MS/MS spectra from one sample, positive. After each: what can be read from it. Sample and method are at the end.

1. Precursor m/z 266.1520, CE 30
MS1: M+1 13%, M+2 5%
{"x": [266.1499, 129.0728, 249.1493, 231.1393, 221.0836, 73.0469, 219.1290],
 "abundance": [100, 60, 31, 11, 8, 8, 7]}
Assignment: Reads as siloxane background ion. A better scan would help confirm this. Estimated probability 0.93. It comes off at 0.6 min.

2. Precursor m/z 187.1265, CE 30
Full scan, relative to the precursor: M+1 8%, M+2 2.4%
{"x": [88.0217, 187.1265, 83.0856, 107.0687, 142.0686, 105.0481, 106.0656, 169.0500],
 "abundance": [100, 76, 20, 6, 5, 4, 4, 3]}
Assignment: Likely 3-cyclohexyl-1,1-dimethylthiourea, CN(C)C(=S)NC1CCCCC1 (C9H18N2S, [M+H]+). Estimated probability 0.75. It comes off at 0.6 min.
Fragment ions: m/z 83.0856 C6H11+ from *C1CCCCC1; m/z 88.0217 C3H6NS+ (loss of C6H13N); m/z 105.0481 C3H9N2S+ (loss of C6H10); m/z 142.0686 C7H12NS+ (loss of C2H7N); m/z 187.1265 C9H19N2S+ (precursor)
Possible structures for C9H18N2S [M+H]+ (probability): 3-cyclohexyl-1,1-dimethylthiourea, CN(C)C(=S)NC1CCCCC1: 0.75; other: 0.25

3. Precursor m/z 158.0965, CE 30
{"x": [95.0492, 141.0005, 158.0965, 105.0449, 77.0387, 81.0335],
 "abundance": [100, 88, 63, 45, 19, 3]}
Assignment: Low-mass fragments fit 77.0387 C6H5+. No formula scored well. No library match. The spectrum may be mixed. It comes off at 0.5 min.

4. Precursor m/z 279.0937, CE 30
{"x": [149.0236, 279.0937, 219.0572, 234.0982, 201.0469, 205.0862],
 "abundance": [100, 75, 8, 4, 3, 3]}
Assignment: Composition C18H16OP+; not identified further. Much of the strong signal is not assigned to this ion. The spectrum may be mixed. It comes off at 0.6 min.

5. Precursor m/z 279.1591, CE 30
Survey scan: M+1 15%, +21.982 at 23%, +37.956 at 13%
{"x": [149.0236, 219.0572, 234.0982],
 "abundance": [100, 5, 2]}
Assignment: Tentatively Dibutyl phthalate, CCCCOC(=O)c1ccccc1C(=O)OCCCC or a related isomer (C16H22O4, [M+H]+). Class: Benzene and substituted derivatives. Estimated probability 0.64. It comes off at 0.6 min.
Fragment ions: m/z 149.0236 C8H5O3+
Possible structures for C16H22O4 [M+H]+ (probability): Dibutyl phthalate, CCCCOC(=O)c1ccccc1C(=O)OCCCC: 0.41; Diisobutyl phthalate, CC(C)COC(=O)c1ccccc1C(=O)OCC(C)C: 0.06; Octyl hydrogen phthalate, CCCCCCCCOC(=O)c1ccccc1C(=O)O: 0.05; other: 0.48

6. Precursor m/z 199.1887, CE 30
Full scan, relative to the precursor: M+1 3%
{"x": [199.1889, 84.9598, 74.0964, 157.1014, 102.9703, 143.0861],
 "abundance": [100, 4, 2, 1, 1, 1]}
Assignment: Tentative composition C12H24NO+. The selected precursor is its M+1 isotope peak. It comes off at 0.7 min.

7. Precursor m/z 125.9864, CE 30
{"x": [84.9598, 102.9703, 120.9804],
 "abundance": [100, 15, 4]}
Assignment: Reads as calcium adduct ion (CaC3H4NO2+). Estimated probability 0.65. It comes off at 0.7 min.

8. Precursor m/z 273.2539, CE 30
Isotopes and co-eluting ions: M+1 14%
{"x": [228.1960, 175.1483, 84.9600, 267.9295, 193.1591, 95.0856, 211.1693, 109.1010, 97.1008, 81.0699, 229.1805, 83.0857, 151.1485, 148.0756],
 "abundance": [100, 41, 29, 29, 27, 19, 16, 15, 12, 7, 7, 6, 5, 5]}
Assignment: Tentative composition C15H33N2O2+. Another ion of the same compound would help confirm this. Estimated probability 0.73. It comes off at 0.5 min.
Fragment ions: m/z 81.0699 C6H9+; m/z 83.0857 C6H11+; m/z 95.0856 C7H11+; m/z 97.1008 C7H13+; m/z 109.1010 C8H13+; m/z 228.1960 C13H26NO2+ (loss of C2H7N)

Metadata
Sample origin: Arabidopsis thaliana
Acquired on: Thermo Q Exactive HF hybrid Orbitrap
Material: plant tissue
Method: lipidomics, CSH C18, positive mode
Dataset: Arabidopsis Nit1 knockout metabolomics
